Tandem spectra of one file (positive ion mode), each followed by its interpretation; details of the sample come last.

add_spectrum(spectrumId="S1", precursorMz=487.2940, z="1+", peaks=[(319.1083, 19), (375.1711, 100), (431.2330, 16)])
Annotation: [M+H]+ of C29H43O4P; best candidate, uncertain: CC(C)(C)c1cc2c(c(C(C)(C)C)c1)OP(=O)(O)Oc1c(cc(C(C)(C)C)cc1C(C)(C)C)C2. Likely class: Organic phosphoric acids and derivatives. (p = 0.53). Retention 7.8 min.
Ranked candidates for C29H43O4P [M+H]+: CC(C)(C)c1cc2c(c(C(C)(C)C)c1)OP(=O)(O)Oc1c(cc(C(C)(C)C)cc1C(C)(C)C)C2 (0.53); CC(C)(C)c1ccc2c(C(C)(C)C)c1Cc1c(C(C)(C)C)ccc(c1C(C)(C)C)OP(=O)(O)O2 (0.04); COP1(=O)Oc2c(cc(C(C)(C)C)cc2C(C)(C)C)-c2cc(C(C)(C)C)cc(C(C)(C)C)c2O1 (0.04); CC(C)(C)c1cc2c(c(C(C)(C)C)c1)Cc1c(cc(C(C)(C)C)cc1C(C)(C)C)OP(=O)(O)O2 (0.04); other (0.35)
Annotated peaks: 319.1083 C17H20O4P+ (C12H24 lost); 375.1711 C21H28O4P+ (C8H16 lost); 431.2330 C25H36O4P+ (C4H8 lost)

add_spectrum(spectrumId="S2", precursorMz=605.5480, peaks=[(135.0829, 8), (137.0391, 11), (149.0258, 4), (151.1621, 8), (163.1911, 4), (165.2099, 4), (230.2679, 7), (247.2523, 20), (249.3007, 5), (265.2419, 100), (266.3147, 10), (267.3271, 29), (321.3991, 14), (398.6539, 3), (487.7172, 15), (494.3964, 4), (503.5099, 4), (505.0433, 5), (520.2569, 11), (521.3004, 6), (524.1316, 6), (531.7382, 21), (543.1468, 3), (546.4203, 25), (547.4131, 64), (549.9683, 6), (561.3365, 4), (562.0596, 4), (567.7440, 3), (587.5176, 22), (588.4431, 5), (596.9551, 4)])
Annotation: Ion formula probably C39H73O4+. A better scan would help confirm this. Retention 8.1 min.

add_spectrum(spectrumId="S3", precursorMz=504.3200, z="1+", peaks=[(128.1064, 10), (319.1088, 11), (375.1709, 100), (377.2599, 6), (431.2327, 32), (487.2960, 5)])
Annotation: Ion formula probably C29H47NO4P+. (p = 0.59). Retention 7.7 min.
Ranked candidates for C29H43O4P [M+NH4]+: CC(C)(C)c1cc2c(c(C(C)(C)C)c1)OP(=O)(O)Oc1c(cc(C(C)(C)C)cc1C(C)(C)C)C2 (0.47); other (0.53)
Annotated peaks: 319.1088 C17H20O4P+ (C12H27N lost); 375.1709 C21H28O4P+ (C8H19N lost); 431.2327 C25H36O4P+ (C4H11N lost); 487.2960 C29H44O4P+ (NH3 lost)

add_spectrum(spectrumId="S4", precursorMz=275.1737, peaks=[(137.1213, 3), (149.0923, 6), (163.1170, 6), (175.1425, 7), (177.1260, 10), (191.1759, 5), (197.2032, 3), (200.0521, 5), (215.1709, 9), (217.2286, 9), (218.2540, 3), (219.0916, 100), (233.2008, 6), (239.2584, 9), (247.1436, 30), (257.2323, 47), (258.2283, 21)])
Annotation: Ion formula probably C16H23N2O2+. A better scan would help confirm this. Much of the strong signal is not assigned to this ion. Retention 7.2 min.

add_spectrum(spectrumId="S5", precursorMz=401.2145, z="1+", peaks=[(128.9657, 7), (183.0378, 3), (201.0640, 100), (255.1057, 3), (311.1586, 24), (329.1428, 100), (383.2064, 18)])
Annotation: The ion is C20H33O8+. A better scan would help confirm this. Much of the strong signal is not assigned to this ion. Retention 7.0 min.

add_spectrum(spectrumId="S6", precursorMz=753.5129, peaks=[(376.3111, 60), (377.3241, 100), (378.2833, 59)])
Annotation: Ranked ion formulas (unconfirmed): C41H74N2O8P+ (score 0.37, explains 93%). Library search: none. Retention 8.1 min.

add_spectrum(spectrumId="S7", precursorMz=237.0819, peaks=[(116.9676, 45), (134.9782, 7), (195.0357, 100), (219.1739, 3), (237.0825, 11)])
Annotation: Probably not a sample metabolite as such: calcium adduct ion, CaC8H21O3S+. (p = 0.93). Retention 7.3 min.

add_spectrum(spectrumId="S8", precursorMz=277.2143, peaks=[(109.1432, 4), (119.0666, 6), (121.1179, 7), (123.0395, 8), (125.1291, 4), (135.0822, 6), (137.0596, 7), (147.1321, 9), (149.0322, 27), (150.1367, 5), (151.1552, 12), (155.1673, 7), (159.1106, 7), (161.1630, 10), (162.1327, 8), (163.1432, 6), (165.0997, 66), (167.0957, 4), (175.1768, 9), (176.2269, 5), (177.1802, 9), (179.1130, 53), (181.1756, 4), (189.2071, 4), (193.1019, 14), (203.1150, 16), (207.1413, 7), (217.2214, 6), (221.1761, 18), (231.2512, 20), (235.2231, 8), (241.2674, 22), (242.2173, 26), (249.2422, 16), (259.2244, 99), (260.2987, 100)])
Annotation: The ion is C18H29O2+. A better scan would help confirm this. Much of the strong signal is not assigned to this ion. Retention 8.0 min.

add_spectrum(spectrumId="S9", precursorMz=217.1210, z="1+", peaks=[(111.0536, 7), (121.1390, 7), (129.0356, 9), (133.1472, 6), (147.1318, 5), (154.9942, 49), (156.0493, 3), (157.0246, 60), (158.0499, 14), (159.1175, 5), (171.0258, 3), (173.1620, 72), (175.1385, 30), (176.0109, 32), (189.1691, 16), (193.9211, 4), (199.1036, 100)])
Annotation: Ion formula probably C14H17O2+. A better scan would help confirm this. Much of the strong signal is not assigned to this ion. Retention 7.4 min.

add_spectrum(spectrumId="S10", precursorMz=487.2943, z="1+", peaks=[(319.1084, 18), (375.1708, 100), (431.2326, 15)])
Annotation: [M+H]+ of C29H43O4P; best candidate, uncertain: CC(C)(C)c1cc2c(c(C(C)(C)C)c1)OP(=O)(O)Oc1c(cc(C(C)(C)C)cc1C(C)(C)C)C2. Likely class: Organic phosphoric acids and derivatives. (p = 0.54). Retention 6.9 min.
Ranked candidates for C29H43O4P [M+H]+: CC(C)(C)c1cc2c(c(C(C)(C)C)c1)OP(=O)(O)Oc1c(cc(C(C)(C)C)cc1C(C)(C)C)C2 (0.54); CC(C)(C)c1ccc2c(C(C)(C)C)c1Cc1c(C(C)(C)C)ccc(c1C(C)(C)C)OP(=O)(O)O2 (0.04); COP1(=O)Oc2c(cc(C(C)(C)C)cc2C(C)(C)C)-c2cc(C(C)(C)C)cc(C(C)(C)C)c2O1 (0.04); CC(C)(C)c1cc2c(c(C(C)(C)C)c1)Cc1c(cc(C(C)(C)C)cc1C(C)(C)C)OP(=O)(O)O2 (0.04); other (0.34)
Annotated peaks: 319.1084 C17H20O4P+ (C12H24 lost); 375.1708 C21H28O4P+ (C8H16 lost); 431.2326 C25H36O4P+ (C4H8 lost)

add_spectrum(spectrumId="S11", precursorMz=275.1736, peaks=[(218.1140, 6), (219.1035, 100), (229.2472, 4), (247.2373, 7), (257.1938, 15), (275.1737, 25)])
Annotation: Ion formula probably C16H23N2O2+. A better scan would help confirm this. Much of the strong signal is not assigned to this ion. Retention 8.3 min.

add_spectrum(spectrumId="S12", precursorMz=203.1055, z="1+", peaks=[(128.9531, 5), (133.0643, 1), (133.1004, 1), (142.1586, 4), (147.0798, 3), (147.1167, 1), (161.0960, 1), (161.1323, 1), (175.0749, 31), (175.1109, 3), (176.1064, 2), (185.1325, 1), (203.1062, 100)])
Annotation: The ion is C13H15O2+. A better scan would help confirm this. (p = 0.96). Retention 6.7 min.
Annotated peaks: 147.0798 C10H11O+ (C3H4O lost); 161.0960 C11H13O+ (C2H2O lost); 175.0749 C11H11O2+ (C2H4 lost); 175.1109 C12H15O+ (CO lost); 203.1062 precursor

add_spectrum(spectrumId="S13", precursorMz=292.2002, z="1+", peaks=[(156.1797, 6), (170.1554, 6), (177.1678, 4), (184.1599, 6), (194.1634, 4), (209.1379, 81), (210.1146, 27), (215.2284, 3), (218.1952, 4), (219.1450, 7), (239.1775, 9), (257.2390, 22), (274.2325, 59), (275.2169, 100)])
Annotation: The ion is C16H26N3O2+. A better scan would help confirm this. Much of the strong signal is not assigned to this ion. Retention 8.2 min.

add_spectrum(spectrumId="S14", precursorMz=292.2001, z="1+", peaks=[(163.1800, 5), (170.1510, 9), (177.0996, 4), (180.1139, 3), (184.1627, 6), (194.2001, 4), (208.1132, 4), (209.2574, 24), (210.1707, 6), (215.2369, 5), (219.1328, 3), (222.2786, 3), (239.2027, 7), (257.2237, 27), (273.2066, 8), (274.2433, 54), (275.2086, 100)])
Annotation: Ion formula probably C16H26N3O2+. A better scan would help confirm this. Much of the strong signal is not assigned to this ion. Retention 7.2 min.

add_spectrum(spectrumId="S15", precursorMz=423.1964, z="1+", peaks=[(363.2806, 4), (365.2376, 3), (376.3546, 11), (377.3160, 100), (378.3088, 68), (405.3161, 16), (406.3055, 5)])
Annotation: The ion is C20H32NaO8+. Another ion of the same compound would help confirm this. Retention 7.0 min.

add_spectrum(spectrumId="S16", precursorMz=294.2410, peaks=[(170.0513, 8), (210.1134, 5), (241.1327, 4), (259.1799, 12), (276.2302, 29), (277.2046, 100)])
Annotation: The ion is C18H32NO2+. A better scan would help confirm this. Retention 7.5 min.

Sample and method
Species: Homo sapiens
Acquired on: LTQ Orbitrap Velos
Time: 7 hours
Method: lipidomics, positive mode
Treatment: MERS-CoV delta4b mutant infection
Material: Calu-3 2B4 cells
Study: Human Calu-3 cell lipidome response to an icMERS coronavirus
